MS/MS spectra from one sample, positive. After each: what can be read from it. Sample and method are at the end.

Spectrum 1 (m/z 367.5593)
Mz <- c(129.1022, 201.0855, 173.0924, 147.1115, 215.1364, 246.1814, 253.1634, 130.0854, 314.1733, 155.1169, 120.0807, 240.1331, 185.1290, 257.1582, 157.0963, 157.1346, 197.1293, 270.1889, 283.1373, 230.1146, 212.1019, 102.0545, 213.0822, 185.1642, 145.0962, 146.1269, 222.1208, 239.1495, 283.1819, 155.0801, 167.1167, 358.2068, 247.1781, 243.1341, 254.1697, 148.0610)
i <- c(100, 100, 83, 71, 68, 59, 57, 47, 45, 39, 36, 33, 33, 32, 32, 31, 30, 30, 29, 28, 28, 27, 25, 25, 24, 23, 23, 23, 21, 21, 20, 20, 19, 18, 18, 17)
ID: Low-mass fragments fit 147.1115 C6H15N2O2+, 145.0962 C6H13N2O2+, 120.0807 C8H10N+, 102.0545 C4H8NO2+. Eluted at 3.6 min.

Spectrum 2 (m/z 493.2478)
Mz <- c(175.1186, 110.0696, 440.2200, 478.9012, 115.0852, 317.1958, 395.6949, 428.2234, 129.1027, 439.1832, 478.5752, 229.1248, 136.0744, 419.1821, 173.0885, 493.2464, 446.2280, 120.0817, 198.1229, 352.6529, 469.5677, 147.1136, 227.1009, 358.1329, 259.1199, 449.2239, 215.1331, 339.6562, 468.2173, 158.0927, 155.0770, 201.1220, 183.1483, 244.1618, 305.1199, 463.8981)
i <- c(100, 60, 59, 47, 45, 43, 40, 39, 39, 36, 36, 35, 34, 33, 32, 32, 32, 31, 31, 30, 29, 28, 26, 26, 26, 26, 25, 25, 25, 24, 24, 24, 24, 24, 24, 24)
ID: Low-mass fragments fit 120.0817 C8H10N+, 115.0852 C5H11N2O+. Eluted at 3.8 min.

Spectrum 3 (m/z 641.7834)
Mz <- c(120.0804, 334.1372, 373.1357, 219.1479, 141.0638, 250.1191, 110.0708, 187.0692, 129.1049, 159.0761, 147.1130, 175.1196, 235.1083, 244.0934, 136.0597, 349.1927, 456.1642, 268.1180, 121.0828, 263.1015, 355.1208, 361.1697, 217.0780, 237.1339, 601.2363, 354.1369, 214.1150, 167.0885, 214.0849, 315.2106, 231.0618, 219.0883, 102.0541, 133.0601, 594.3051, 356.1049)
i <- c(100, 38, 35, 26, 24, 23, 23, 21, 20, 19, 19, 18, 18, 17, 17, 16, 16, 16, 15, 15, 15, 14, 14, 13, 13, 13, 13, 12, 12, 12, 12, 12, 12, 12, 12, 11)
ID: Low-mass fragments fit 120.0804 C8H10N+, 102.0541 C4H8NO2+. Eluted at 3.4 min.

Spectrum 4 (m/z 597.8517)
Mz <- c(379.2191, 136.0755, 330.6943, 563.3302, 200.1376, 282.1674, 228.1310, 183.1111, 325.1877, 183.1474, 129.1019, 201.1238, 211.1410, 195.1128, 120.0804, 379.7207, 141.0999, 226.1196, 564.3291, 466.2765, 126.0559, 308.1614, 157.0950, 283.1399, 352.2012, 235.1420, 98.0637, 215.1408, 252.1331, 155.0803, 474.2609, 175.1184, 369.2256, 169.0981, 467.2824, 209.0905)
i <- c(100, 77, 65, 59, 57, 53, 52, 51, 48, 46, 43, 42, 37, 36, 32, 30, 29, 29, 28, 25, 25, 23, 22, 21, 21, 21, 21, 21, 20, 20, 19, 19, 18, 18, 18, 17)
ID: Low-mass fragments fit 126.0559 C6H8NO2+, 120.0804 C8H10N+. Eluted at 3.9 min.

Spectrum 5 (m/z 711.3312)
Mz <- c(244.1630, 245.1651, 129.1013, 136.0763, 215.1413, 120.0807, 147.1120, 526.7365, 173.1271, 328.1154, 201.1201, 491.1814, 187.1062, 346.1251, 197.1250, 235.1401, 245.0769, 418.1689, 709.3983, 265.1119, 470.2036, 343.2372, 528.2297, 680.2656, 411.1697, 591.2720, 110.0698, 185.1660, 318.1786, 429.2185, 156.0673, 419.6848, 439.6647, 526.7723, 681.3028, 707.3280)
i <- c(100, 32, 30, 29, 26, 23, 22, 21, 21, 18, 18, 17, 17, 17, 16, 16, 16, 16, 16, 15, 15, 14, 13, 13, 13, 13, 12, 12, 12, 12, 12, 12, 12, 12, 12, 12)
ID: Low-mass fragments fit 147.1120 C6H15N2O2+, 136.0763 C8H10NO+, 120.0807 C8H10N+. Eluted at 4.3 min.

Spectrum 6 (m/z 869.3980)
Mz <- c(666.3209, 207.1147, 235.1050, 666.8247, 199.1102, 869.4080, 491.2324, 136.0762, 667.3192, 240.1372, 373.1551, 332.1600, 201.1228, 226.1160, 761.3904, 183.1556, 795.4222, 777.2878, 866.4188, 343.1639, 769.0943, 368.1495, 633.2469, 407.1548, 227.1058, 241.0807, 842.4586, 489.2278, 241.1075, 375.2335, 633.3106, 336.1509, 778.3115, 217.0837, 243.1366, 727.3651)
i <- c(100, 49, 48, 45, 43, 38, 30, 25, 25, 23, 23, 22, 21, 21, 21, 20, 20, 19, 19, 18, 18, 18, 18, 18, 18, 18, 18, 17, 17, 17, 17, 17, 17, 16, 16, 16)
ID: Losses from the precursor: C8H13NO5 to 666.3209. Low-mass fragments fit 136.0762 C8H10NO+. Eluted at 3.9 min.

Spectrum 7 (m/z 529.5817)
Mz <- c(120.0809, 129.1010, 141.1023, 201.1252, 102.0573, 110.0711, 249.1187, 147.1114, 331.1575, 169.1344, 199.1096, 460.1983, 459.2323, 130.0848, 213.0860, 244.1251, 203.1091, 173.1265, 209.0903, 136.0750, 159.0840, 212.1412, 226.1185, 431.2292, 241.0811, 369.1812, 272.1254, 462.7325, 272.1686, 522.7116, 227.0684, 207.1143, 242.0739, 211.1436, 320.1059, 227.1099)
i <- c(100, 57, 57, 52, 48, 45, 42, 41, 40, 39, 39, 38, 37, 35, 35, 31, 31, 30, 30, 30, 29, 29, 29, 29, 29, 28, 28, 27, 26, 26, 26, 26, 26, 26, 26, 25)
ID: Low-mass fragments fit 169.1344 C9H17N2O+, 147.1114 C6H15N2O2+, 120.0809 C8H10N+. Eluted at 3.3 min.

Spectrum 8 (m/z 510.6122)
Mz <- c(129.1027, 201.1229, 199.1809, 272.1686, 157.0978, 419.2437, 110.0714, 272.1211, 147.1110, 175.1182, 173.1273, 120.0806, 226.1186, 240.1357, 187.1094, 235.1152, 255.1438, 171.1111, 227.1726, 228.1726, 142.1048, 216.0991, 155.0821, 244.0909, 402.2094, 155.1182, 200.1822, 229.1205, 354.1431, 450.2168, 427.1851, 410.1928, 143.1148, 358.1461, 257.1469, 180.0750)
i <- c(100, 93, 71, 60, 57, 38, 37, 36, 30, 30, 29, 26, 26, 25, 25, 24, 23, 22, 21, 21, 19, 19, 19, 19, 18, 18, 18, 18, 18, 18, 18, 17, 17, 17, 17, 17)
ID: Low-mass fragments fit 155.1182 C8H15N2O+, 120.0806 C8H10N+. Eluted at 4.1 min.

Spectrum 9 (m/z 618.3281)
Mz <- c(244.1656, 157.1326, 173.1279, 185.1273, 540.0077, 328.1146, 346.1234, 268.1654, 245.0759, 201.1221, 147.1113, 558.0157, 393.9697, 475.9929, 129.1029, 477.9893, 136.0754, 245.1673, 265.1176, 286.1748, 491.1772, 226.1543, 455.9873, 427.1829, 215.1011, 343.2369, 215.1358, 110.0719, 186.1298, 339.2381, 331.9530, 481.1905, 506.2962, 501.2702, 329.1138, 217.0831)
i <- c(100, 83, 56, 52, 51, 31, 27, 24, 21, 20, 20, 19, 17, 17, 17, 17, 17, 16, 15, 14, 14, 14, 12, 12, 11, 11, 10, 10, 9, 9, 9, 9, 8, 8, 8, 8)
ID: Low-mass fragments fit 147.1113 C6H15N2O2+. Eluted at 3.7 min.

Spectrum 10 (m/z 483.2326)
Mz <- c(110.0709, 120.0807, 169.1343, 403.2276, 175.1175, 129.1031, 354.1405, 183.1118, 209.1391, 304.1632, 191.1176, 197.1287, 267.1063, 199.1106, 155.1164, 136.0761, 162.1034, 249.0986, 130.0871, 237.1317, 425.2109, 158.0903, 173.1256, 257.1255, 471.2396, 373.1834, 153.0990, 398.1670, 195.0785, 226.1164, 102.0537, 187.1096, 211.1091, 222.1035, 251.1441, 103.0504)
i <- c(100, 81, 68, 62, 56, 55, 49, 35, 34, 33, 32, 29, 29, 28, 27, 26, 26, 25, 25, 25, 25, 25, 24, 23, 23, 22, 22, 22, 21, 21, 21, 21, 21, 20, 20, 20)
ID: Low-mass fragments fit 169.1343 C9H17N2O+, 136.0761 C8H10NO+, 130.0871 C6H12NO2+, 120.0807 C8H10N+, 102.0537 C4H8NO2+. Eluted at 3.4 min.

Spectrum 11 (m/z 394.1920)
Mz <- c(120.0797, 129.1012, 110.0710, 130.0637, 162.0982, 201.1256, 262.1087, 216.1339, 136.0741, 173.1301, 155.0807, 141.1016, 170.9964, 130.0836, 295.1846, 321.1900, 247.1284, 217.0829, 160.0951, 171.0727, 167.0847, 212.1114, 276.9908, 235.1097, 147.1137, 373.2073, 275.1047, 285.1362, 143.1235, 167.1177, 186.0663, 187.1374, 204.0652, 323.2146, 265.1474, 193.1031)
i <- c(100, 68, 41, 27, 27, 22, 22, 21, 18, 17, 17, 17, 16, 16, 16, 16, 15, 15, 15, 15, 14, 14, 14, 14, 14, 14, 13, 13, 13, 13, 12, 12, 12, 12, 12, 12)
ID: Losses from the precursor: C5H7NO3 to 265.1474. Eluted at 4.1 min.

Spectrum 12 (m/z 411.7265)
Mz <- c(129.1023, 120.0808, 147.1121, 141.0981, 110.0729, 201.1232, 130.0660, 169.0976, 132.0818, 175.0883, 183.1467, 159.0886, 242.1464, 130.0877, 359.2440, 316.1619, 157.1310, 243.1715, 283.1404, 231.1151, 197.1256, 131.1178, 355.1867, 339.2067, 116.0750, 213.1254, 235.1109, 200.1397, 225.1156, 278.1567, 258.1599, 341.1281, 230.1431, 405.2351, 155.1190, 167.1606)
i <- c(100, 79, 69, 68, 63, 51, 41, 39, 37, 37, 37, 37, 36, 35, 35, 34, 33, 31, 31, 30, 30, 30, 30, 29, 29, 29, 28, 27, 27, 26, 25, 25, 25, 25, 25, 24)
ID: Low-mass fragments fit 147.1121 C6H15N2O2+, 130.0660 C9H8N+, 120.0808 C8H10N+. Eluted at 4.1 min.

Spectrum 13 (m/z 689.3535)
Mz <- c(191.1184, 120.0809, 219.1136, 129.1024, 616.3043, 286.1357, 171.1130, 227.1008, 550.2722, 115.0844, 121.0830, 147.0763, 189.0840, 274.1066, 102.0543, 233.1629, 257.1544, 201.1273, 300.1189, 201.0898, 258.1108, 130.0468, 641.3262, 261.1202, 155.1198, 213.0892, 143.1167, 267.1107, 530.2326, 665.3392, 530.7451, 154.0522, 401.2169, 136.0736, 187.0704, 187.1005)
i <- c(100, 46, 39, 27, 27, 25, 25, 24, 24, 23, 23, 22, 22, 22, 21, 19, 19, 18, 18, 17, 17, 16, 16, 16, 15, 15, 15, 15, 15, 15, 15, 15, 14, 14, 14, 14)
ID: Low-mass fragments fit 120.0809 C8H10N+, 102.0543 C4H8NO2+. Eluted at 3.3 min.

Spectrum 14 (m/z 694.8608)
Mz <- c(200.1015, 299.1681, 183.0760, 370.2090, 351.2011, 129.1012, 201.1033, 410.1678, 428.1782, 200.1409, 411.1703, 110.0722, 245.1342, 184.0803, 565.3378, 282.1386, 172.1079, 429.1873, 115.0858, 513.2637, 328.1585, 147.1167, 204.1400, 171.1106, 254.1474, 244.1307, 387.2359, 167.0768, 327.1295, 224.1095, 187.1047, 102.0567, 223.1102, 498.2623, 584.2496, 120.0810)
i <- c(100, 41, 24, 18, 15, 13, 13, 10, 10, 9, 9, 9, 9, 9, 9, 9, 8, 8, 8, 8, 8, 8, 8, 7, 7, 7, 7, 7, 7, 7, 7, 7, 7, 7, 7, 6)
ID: Low-mass fragments fit 147.1167 C11H15+, 120.0810 C8H10N+, 115.0858 C5H11N2O+. Eluted at 3.7 min.

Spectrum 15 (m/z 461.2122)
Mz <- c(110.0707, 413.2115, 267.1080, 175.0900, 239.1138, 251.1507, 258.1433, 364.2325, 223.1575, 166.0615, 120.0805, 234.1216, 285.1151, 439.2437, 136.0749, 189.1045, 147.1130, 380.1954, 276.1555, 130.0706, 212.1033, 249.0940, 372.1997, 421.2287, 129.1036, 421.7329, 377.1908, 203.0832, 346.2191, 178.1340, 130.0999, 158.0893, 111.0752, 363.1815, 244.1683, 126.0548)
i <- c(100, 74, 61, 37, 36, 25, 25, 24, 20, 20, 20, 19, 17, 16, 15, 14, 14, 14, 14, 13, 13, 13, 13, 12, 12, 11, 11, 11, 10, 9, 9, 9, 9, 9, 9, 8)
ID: Low-mass fragments fit 120.0805 C8H10N+. Eluted at 3.4 min.

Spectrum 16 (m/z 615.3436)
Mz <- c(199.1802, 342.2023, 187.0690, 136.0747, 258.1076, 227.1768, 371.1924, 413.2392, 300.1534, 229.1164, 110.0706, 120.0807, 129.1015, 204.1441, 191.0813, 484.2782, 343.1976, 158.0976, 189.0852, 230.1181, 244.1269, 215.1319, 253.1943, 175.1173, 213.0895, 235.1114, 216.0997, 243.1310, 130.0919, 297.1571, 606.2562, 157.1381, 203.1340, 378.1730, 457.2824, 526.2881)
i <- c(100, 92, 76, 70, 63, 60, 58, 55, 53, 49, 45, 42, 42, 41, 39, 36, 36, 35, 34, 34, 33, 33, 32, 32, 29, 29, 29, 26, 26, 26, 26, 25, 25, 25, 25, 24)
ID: Low-mass fragments fit 120.0807 C8H10N+. Eluted at 4.0 min.

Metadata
Sample origin: Mus musculus
Mass spectrometer: maXis
Preparation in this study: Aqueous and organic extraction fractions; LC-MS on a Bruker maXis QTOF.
Sample metadata: extract: aqueous
Study: Mouse dataset
Repository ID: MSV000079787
